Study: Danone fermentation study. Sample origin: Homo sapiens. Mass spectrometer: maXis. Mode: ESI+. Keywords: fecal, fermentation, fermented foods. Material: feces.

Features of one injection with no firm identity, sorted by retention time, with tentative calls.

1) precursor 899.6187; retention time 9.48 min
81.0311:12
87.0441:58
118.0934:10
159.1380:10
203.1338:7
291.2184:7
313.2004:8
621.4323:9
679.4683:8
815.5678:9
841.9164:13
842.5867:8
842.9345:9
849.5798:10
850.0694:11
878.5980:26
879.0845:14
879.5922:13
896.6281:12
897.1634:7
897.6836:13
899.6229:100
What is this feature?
Low-mass fragments fit 159.1380 C9H19O2+, 87.0441 C4H7O2+.

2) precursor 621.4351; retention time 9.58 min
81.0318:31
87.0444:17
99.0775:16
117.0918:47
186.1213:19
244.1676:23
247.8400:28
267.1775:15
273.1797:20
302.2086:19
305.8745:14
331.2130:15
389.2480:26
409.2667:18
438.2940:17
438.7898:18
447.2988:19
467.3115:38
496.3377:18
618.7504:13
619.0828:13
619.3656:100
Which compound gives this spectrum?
Low-mass fragments fit 87.0444 C4H7O2+.

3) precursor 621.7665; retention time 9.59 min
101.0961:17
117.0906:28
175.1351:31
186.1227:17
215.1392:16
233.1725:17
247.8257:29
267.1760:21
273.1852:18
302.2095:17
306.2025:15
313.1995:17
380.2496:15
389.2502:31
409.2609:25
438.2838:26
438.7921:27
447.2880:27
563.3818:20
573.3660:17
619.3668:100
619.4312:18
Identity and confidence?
Low-mass fragments fit 117.0906 C6H13O2+, 101.0961 C6H13O+.

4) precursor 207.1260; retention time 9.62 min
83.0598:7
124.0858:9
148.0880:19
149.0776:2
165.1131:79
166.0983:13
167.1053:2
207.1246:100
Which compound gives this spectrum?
Unassigned.

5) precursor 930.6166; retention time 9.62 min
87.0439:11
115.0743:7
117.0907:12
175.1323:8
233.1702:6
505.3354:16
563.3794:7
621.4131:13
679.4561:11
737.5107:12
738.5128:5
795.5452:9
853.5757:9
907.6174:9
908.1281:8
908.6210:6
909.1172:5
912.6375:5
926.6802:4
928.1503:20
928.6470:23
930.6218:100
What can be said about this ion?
Low-mass fragments fit 117.0907 C6H13O2+, 87.0439 C4H7O2+.

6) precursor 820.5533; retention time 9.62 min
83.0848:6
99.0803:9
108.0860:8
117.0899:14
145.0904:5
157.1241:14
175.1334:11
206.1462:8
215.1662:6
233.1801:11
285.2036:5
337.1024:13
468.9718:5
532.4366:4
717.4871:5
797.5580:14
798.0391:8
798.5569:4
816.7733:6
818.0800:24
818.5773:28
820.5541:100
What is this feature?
Low-mass fragments fit 99.0803 C6H11O+, 83.0848 C6H11+.

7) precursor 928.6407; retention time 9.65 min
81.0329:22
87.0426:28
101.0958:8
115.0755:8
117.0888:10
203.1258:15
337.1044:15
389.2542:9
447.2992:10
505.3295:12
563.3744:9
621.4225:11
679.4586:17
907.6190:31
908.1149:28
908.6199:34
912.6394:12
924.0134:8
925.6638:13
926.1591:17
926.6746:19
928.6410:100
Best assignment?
Low-mass fragments fit 115.0755 C6H11O2+, 101.0958 C6H13O+.

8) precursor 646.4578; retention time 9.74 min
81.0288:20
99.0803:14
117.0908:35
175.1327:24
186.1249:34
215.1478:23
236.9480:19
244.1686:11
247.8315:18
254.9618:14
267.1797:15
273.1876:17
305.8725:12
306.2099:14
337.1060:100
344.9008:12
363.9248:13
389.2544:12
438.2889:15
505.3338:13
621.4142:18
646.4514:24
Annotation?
Low-mass fragments fit 117.0908 C6H13O2+, 99.0803 C6H11O+.

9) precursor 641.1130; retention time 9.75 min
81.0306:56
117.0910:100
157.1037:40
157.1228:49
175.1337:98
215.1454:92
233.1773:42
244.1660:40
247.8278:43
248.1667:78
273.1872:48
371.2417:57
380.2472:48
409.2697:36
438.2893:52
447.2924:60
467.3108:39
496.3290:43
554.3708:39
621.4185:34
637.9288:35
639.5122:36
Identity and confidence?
Tentative composition C30H25O16+. This scan alone may not settle the call. Some main peaks are unassigned, so the spectrum may be mixed.

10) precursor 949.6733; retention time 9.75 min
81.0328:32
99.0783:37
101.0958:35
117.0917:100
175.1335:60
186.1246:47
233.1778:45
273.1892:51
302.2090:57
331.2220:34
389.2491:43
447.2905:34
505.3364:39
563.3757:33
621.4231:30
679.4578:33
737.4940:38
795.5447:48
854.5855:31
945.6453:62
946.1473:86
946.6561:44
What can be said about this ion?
Low-mass fragments fit 101.0958 C6H13O+.

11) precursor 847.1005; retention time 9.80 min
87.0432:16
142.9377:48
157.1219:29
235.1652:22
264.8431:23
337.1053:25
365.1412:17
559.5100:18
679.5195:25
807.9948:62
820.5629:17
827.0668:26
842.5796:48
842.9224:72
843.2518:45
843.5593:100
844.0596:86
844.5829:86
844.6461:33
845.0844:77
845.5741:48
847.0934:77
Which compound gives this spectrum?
Low-mass fragments fit 157.1219 C9H17O2+, 87.0432 C4H7O2+.

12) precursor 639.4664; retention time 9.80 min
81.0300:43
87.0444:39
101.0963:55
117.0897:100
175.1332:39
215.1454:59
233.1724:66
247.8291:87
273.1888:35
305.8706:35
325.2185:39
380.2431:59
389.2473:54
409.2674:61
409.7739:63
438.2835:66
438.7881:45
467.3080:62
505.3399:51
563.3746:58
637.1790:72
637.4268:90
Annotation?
Low-mass fragments fit 101.0963 C6H13O+, 87.0444 C4H7O2+.

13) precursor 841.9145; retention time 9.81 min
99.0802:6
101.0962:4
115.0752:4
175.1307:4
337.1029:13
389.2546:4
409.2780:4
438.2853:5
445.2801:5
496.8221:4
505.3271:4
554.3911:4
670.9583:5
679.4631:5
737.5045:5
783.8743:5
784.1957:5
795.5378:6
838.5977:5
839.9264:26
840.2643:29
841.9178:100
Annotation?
Low-mass fragments fit 115.0752 C6H11O2+, 101.0962 C6H13O+, 99.0802 C6H11O+.

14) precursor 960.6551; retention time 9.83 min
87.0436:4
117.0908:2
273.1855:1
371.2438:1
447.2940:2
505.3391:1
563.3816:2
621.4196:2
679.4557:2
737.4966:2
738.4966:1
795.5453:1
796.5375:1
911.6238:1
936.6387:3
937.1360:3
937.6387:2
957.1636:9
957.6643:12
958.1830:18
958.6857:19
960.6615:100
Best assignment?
Low-mass fragments fit 117.0908 C6H13O2+, 87.0436 C4H7O2+.

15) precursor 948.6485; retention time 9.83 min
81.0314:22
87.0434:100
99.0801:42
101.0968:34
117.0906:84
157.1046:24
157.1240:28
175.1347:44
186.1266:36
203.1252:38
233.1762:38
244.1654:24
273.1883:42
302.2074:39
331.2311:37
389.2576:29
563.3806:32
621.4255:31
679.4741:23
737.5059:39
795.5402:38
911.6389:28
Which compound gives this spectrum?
Low-mass fragments fit 117.0906 C6H13O2+, 99.0801 C6H11O+, 87.0434 C4H7O2+.

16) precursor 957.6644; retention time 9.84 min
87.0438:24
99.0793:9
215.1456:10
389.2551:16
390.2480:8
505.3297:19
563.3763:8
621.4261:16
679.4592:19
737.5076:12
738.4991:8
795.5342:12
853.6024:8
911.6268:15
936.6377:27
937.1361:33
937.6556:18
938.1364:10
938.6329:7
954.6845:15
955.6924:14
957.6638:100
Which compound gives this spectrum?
Mass differences fit HF to 937.6556. Low-mass fragments fit 87.0438 C4H7O2+.

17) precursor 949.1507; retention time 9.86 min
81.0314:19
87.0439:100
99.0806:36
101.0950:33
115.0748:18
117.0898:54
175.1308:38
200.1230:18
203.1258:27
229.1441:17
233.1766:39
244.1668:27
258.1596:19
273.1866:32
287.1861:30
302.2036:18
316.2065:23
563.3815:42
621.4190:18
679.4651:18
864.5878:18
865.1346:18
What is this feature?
Low-mass fragments fit 115.0748 C6H11O2+, 99.0806 C6H11O+, 87.0439 C4H7O2+.

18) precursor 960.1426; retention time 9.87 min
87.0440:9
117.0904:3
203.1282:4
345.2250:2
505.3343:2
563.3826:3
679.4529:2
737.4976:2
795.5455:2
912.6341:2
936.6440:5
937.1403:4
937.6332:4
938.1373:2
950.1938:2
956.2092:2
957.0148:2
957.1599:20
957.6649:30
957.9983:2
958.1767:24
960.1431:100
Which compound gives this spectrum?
Low-mass fragments fit 87.0440 C4H7O2+.

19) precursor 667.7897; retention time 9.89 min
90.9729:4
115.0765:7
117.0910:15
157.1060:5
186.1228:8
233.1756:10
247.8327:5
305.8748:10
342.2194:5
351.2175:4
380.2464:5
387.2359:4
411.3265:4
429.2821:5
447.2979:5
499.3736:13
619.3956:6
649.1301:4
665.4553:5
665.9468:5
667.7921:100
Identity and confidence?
Reads as inorganic or metal-containing ion. This scan alone may not settle the call.

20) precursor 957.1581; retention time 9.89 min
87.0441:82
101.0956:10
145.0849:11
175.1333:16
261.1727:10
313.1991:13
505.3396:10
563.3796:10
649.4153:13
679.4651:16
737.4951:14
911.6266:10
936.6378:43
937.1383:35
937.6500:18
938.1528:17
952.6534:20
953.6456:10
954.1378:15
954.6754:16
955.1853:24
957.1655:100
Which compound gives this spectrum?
Low-mass fragments fit 101.0956 C6H13O+, 87.0441 C4H7O2+.

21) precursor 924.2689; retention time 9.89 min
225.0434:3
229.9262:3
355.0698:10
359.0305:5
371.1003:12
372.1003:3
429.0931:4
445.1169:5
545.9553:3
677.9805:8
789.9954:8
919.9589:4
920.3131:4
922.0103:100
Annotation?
Reads as siloxane background ion. This scan alone may not settle the call.

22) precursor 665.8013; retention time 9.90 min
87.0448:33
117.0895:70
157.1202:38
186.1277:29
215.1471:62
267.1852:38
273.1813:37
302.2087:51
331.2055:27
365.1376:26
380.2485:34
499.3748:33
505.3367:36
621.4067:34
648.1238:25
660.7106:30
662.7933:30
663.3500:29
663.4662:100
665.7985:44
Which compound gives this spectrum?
Reads as inorganic or metal-containing ion. This scan alone may not settle the call.
